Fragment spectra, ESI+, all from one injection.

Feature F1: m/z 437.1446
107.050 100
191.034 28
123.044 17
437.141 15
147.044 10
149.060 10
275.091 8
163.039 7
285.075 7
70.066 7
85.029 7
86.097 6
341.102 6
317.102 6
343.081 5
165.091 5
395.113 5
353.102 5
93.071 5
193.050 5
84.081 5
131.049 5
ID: [M+H]+ of C21H24O10; a weak lead is Nothofagin, O=C(CCc1ccc(O)cc1)c1c(O)cc(O)c(C2OC(CO)C(O)C(O)C2O)c1O or something close to it. Likely class: Linear 1,3-diarylpropanoids. Confidence 0.63. Energy setting: 27.5.
Structure candidates for C21H24O10 [M+H]+, most likely first: Nothofagin, O=C(CCc1ccc(O)cc1)c1c(O)cc(O)c(C2OC(CO)C(O)C(O)C2O)c1O: 0.19 | not listed: 0.81
Peaks: m/z 437.141 precursor | m/z 353.102 C20H17O6+ (loss of CH8O4) | m/z 343.081 C18H15O7+ (loss of C3H10O3) | m/z 341.102 C19H17O6+ (loss of C2H8O4) | m/z 317.102 C17H17O6+ | m/z 285.075 C16H13O5+ | m/z 275.091 C15H15O5+ | m/z 193.050 C10H9O4+ | m/z 191.034 C10H7O4+ | m/z 165.091 C10H13O2+ | m/z 163.039 C9H7O3+ | m/z 149.060 C9H9O2+ | m/z 147.044 C9H7O2+ | m/z 131.049 C9H7O+ | m/z 123.044 C7H7O2+ | m/z 107.050 C7H7O+ | m/z 93.071 C7H9+ | m/z 85.029 C4H5O2+

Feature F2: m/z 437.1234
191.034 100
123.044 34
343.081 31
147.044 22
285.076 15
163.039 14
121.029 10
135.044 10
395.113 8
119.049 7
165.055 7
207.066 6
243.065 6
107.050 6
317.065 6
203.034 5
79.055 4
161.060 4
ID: Likely formula C24H20O8 ([M+H]+, ion C24H21O8+). Likely class: Flavonoids. Confidence 0.97. Energy setting: 27.5.
Structure candidates for C24H20O8 [M+H]+, most likely first: O=C1CC(c2ccc(O)cc2)c2c(cc(O)c3c2OC(c2ccc(O)c(O)c2)C(O)C3)O1: 0.30 | O=C1CC(c2ccc(O)cc2)c2c(O)cc3c(c2O1)CC(O)C(c1ccc(O)c(O)c1)O3 (in silico): 0.09 | not listed: 0.61
Peaks: m/z 395.113 C22H19O7+ (loss of C2H2O) | m/z 343.081 C18H15O7+ (loss of C6H6O) | m/z 317.065 C16H13O7+ | m/z 285.076 C16H13O5+ | m/z 243.065 C14H11O4+ | m/z 207.066 C11H11O4+ | m/z 203.034 C11H7O4+ | m/z 191.034 C10H7O4+ | m/z 165.055 C9H9O3+ | m/z 163.039 C9H7O3+ | m/z 161.060 C10H9O2+ | m/z 147.044 C9H7O2+ | m/z 135.044 C8H7O2+ | m/z 123.044 C7H7O2+ | m/z 121.029 C7H5O2+ | m/z 119.049 C8H7O+ | m/z 107.050 C7H7O+ | m/z 79.055 C6H7+

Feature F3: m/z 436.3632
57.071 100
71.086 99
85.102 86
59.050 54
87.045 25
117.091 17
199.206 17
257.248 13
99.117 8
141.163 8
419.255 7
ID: Likely formula C23H46O6 ([M+NH4]+, ion C23H50NO6+). Confidence 0.87. Energy setting: 27.5.
Peaks: m/z 257.248 C16H33O2+ | m/z 199.206 C13H27O+ | m/z 141.163 C10H21+ | m/z 117.091 C6H13O2+ | m/z 99.117 C7H15+ | m/z 87.045 C4H7O2+ | m/z 85.102 C6H13+ | m/z 71.086 C5H11+ | m/z 59.050 C3H7O+ | m/z 57.071 C4H9+

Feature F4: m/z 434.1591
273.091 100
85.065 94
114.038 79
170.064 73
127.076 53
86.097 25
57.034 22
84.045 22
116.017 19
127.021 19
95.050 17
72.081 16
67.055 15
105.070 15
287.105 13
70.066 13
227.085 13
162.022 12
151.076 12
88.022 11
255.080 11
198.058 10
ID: Fragments with one fitting formula: 151.076 C9H11O2+, 127.076 C7H11O2+, 105.070 C8H9+, 95.050 C6H7O+. Energy setting: 27.5.

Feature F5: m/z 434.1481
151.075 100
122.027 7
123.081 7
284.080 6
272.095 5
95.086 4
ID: Tentative formulas, best first: C18H28NO9S+ 0.83. Top candidate: [M+NH4]+ of C18H24O9S. Under C18H28NO9S+: fragments: 284.080 C9H18NO7S+, 272.095 C12H18NO4S+, 151.075 C9H11O2+, 123.081 C8H11O+, 95.086 C7H11+. Energy setting: 27.5.

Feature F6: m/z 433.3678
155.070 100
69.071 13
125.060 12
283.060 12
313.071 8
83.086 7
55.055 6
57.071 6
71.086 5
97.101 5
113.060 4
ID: Tentative composition C28H49O3+. Confidence 0.81. Energy setting: 27.5.
Peaks: m/z 155.070 C8H11O3+ | m/z 125.060 C7H9O2+ | m/z 113.060 C6H9O2+ | m/z 97.101 C7H13+ | m/z 83.086 C6H11+ | m/z 71.086 C5H11+ | m/z 69.071 C5H9+ | m/z 57.071 C4H9+ | m/z 55.055 C4H7+

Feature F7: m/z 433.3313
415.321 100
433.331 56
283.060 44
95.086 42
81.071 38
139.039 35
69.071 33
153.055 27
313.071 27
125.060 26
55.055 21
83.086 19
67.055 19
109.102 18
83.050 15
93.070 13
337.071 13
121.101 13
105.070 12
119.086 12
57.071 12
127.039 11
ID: Tentative composition C27H45O4+. Confidence 0.85. Energy setting: 27.5.
Peaks: m/z 433.331 precursor | m/z 415.321 C27H43O3+ (loss of H2O) | m/z 153.055 C8H9O3+ | m/z 139.039 C7H7O3+ | m/z 127.039 C6H7O3+ | m/z 125.060 C7H9O2+ | m/z 121.101 C9H13+ | m/z 119.086 C9H11+ | m/z 109.102 C8H13+ | m/z 105.070 C8H9+ | m/z 95.086 C7H11+ | m/z 93.070 C7H9+ | m/z 83.086 C6H11+ | m/z 83.050 C5H7O+ | m/z 81.071 C6H9+ | m/z 69.071 C5H9+ | m/z 67.055 C5H7+ | m/z 57.071 C4H9+ | m/z 55.055 C4H7+

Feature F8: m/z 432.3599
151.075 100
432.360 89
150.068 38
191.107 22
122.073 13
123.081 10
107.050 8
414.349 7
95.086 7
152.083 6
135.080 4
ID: Tentative formulas, best first: C24H51NO3P+ 0.26. Fragments with one fitting formula: 123.081 C8H11O+, 107.050 C7H7O+, 95.086 C7H11+. Energy setting: 27.5.

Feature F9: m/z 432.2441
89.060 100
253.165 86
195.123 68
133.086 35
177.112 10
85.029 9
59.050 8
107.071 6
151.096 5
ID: Tentative formulas, best first: C17H38NO11+ 0.60. Top candidate: [M+NH4]+ of C17H34O11. Under C17H38NO11+: fragment formulas: 253.165 C11H25O6+, 195.123 C8H19O5+, 177.112 C8H17O4+, 151.096 C6H15O4+, 133.086 C6H13O3+, 107.071 C4H11O3+, 89.060 C4H9O2+, 85.029 C4H5O2+, 59.050 C3H7O+. Energy setting: 27.5.

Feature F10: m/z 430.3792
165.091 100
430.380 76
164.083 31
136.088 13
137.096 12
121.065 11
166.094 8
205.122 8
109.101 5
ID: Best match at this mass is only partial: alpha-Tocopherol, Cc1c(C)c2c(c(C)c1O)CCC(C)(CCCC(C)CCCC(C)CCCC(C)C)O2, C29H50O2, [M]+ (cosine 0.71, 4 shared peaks). Fragments with one fitting formula: 137.096 C9H13O+, 121.065 C8H9O+, 109.101 C8H13+. Energy setting: 27.5.

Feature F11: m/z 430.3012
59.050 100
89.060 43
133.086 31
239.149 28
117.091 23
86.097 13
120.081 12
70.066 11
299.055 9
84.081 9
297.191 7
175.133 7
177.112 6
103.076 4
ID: Likely formula C19H40O9 ([M+NH4]+, ion C19H44NO9+). Likely class: Organooxygen compounds. Confidence 0.86. Energy setting: 27.5.
Structure candidates for C19H40O9 [M+NH4]+, most likely first: CC(CO)OCC(C)OCC(C)OCCOCCOCCOCCOCCO (in silico): 0.15 | not listed: 0.85
Peaks: m/z 297.191 C13H29O7+ | m/z 239.149 C10H23O6+ | m/z 177.112 C8H17O4+ | m/z 175.133 C9H19O3+ | m/z 133.086 C6H13O3+ | m/z 117.091 C6H13O2+ | m/z 103.076 C5H11O2+ | m/z 89.060 C4H9O2+ | m/z 59.050 C3H7O+

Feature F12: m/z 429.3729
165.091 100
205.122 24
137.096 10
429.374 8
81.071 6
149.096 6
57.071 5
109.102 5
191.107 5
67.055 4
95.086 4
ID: Likely formula C29H48O2 ([M+H]+, ion C29H49O2+). Likely class: Prenol lipids. Confidence 0.71. Energy setting: 27.5.
Structure candidates, most likely first: Cc1c(C)c2c(c(C)c1O)CCC(C)(C=CCC(C)CCCC(C)CCCC(C)C)O2 as [M+H]+: 0.15 | Cc1c(C)c2c(c(C)c1O)CCC(C)(CCCC(C)CCCC(C)CCCC(C)(C)O)O2 as [M+H-H2O]+: 0.06 | Cc1c(C)c2c(c(C)c1O)CCC(C)(CCCC(C)CC(O)CC(C)CCCC(C)C)O2 as [M+H-H2O]+: 0.03 | not listed: 0.76
Peaks: m/z 429.374 precursor | m/z 205.122 C13H17O2+ | m/z 191.107 C12H15O2+ | m/z 165.091 C10H13O2+ | m/z 149.096 C10H13O+ | m/z 137.096 C9H13O+ | m/z 109.102 C8H13+ | m/z 95.086 C7H11+ | m/z 81.071 C6H9+ | m/z 67.055 C5H7+ | m/z 57.071 C4H9+

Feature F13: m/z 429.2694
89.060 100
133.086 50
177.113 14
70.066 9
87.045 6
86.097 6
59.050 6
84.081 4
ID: Likely formula C19H40O10 ([M+H]+, ion C19H41O10+). Likely class: Organooxygen compounds. Confidence 0.86. Energy setting: 27.5.
Structure candidates for C19H40O10 [M+H]+, most likely first: CC(O)COCCOCCOCCOCCOCCOCCOCCOCCO: 0.13 | CC(CO)OCCOCCOCCOCCOCCOCCOCCOCCO (in silico): 0.06 | OCCCOCCOCCOCCOCCOCCOCCOCCOCCO (in silico): 0.04 | nonaethylene glycol monomethyl ether, COCCOCCOCCOCCOCCOCCOCCOCCOCCO: 0.04 | not listed: 0.73
Peaks: m/z 177.113 C8H17O4+ | m/z 133.086 C6H13O3+ | m/z 89.060 C4H9O2+ | m/z 87.045 C4H7O2+ | m/z 59.050 C3H7O+

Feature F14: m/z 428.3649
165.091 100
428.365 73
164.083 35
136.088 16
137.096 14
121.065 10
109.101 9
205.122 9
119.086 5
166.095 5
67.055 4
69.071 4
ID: Tentative formulas, best first: C25H51NO2P+ 0.09. Fragments with one fitting formula: 165.091 C10H13O2+, 137.096 C9H13O+, 121.065 C8H9O+, 109.101 C8H13+. Energy setting: 27.5.

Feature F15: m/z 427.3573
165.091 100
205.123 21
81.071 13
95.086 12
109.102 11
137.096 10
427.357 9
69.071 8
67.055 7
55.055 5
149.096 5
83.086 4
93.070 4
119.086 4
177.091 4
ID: [M+H]+ of C29H46O2; a weak lead is CC(C)=CCCC(C)=CCCC(C)CCCC1(C)CCc2c(C)c(O)c(C)c(C)c2O1 or something close to it. Likely class: Prenol lipids. Confidence 0.51. Energy setting: 27.5.
Structure candidates for C29H46O2 [M+H]+, most likely first: CC(C)=CCCC(C)=CCCC(C)CCCC1(C)CCc2c(C)c(O)c(C)c(C)c2O1: 0.33 | not listed: 0.67
Peaks: m/z 427.357 precursor | m/z 205.123 C13H17O2+ | m/z 177.091 C11H13O2+ | m/z 165.091 C10H13O2+ | m/z 149.096 C10H13O+ | m/z 137.096 C9H13O+ | m/z 119.086 C9H11+ | m/z 109.102 C8H13+ | m/z 95.086 C7H11+ | m/z 93.070 C7H9+ | m/z 83.086 C6H11+ | m/z 81.071 C6H9+ | m/z 69.071 C5H9+ | m/z 67.055 C5H7+ | m/z 55.055 C4H7+

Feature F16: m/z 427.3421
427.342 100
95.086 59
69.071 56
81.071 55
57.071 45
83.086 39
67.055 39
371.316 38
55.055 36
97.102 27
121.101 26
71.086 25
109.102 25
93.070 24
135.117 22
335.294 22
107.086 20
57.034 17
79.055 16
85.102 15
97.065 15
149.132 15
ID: Tentative composition C25H47O5+. Energy setting: 27.5.
Peaks: m/z 427.342 precursor | m/z 371.316 C22H43O4+ (loss of C3H4O) | m/z 335.294 C22H39O2+ (loss of C3H8O3) | m/z 149.132 C11H17+ | m/z 135.117 C10H15+ | m/z 121.101 C9H13+ | m/z 109.102 C8H13+ | m/z 107.086 C8H11+ | m/z 97.102 C7H13+ | m/z 97.065 C6H9O+ | m/z 95.086 C7H11+ | m/z 93.070 C7H9+ | m/z 85.102 C6H13+ | m/z 83.086 C6H11+ | m/z 81.071 C6H9+ | m/z 79.055 C6H7+ | m/z 71.086 C5H11+ | m/z 69.071 C5H9+ | m/z 67.055 C5H7+ | m/z 57.071 C4H9+ | m/z 57.034 C3H5O+ | m/z 55.055 C4H7+

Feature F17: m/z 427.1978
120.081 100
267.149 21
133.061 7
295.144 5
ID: [M+H]+ of C22H26N4O5; a weak lead is Phe-Phe-Asn, NC(=O)CC(NC(=O)C(Cc1ccccc1)NC(=O)C(N)Cc1ccccc1)C(=O)O or something close to it. Likely class: Polypeptides. Confidence 0.56. Energy setting: 27.5.
Structure candidates for C22H26N4O5 [M+H]+, most likely first: Phe-Phe-Asn, NC(=O)CC(NC(=O)C(Cc1ccccc1)NC(=O)C(N)Cc1ccccc1)C(=O)O: 0.56 | not listed: 0.44
Peaks: m/z 295.144 C18H19N2O2+ | m/z 267.149 C17H19N2O+ | m/z 133.061 C4H9N2O3+ | m/z 120.081 C8H10N+

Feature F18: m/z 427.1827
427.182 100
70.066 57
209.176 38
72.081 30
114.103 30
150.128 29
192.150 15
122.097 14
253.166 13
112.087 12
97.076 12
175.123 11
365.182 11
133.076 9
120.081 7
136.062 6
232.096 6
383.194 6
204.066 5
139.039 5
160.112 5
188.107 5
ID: Losses from the precursor: CO2 to 383.194. Fragments with one fitting formula: 160.112 C11H14N+, 150.128 C10H16N+, 139.039 C7H7O3+, 136.062 C5H6N5+, 133.076 C8H9N2+, 122.097 C8H12N+, 120.081 C8H10N+, 114.103 C5H12N3+, 112.087 C5H10N3+, 97.076 C5H9N2+. Energy setting: 27.5.

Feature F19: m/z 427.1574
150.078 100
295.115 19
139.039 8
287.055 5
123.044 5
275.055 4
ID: Tentatively CC(O)C(NC(=O)N(C)c1ncnc2c1ncn2C1OC(CO)C(O)C1O)C(=O)O (C16H22N6O8, [M+H]+). Likely class: Purine nucleosides. Confidence 0.54. Energy setting: 27.5.
Structure candidates for C16H22N6O8 [M+H]+, most likely first: CC(O)C(NC(=O)N(C)c1ncnc2c1ncn2C1OC(CO)C(O)C1O)C(=O)O: 0.54 | not listed: 0.46
Peaks: m/z 295.115 C11H15N6O4+ | m/z 150.078 C6H8N5+ | m/z 139.039 C7H7O3+ | m/z 123.044 C7H7O2+

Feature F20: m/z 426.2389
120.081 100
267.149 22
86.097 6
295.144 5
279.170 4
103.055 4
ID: [M+H]+ of C24H31N3O4; a weak lead is Leu-Phe-Phe, CC(C)CC(N)C(=O)NC(Cc1ccccc1)C(=O)NC(Cc1ccccc1)C(=O)O or something close to it. Likely class: Polypeptides. Confidence 0.53. Energy setting: 27.5.
Structure candidates for C24H31N3O4 [M+H]+, most likely first: Phe-Leu-Phe, CC(C)CC(NC(=O)C(N)Cc1ccccc1)C(=O)NC(Cc1ccccc1)C(=O)O: 0.25 | Leu-Phe-Phe, CC(C)CC(N)C(=O)NC(Cc1ccccc1)C(=O)NC(Cc1ccccc1)C(=O)O: 0.14 | Phe-Phe-Leu, CC(C)CC(NC(=O)C(Cc1ccccc1)NC(=O)C(N)Cc1ccccc1)C(=O)O: 0.04 | Phe-Ile-Phe, CCC(C)C(NC(=O)C(N)Cc1ccccc1)C(=O)NC(Cc1ccccc1)C(=O)O: 0.03 | not listed: 0.54
Peaks: m/z 295.144 C18H19N2O2+ | m/z 279.170 C15H23N2O3+ | m/z 267.149 C17H19N2O+ | m/z 120.081 C8H10N+ | m/z 103.055 C8H7+ | m/z 86.097 C5H12N+

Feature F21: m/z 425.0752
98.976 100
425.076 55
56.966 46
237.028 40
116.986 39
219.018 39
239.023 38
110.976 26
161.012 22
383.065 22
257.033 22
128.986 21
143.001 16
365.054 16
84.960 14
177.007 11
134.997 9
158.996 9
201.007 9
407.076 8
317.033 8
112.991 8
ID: Likely calcium adduct ion: CaC17H21O10+. Confidence 0.85. Energy setting: 27.5.

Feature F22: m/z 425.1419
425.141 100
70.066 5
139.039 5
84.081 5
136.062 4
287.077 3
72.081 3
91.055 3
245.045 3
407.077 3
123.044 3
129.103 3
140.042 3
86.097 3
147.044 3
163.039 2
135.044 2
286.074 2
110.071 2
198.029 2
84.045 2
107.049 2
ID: Fragments with one fitting formula: 139.039 C7H7O3+, 136.062 C5H6N5+, 129.103 C6H13N2O+, 123.044 C7H7O2+, 110.071 C5H8N3+, 107.049 C7H7O+, 91.055 C7H7+, 86.097 C5H12N+, 84.081 C5H10N+, 84.045 C4H6NO+. Often a marker: 136.062 (protonated adenine), 110.071 (histidine immonium), 91.055 (benzyl or tropylium); isomers are possible. Energy setting: 27.5.

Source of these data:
Organism listed for the study: Tamarindus indica
Acquired on: Q Exactive
Title: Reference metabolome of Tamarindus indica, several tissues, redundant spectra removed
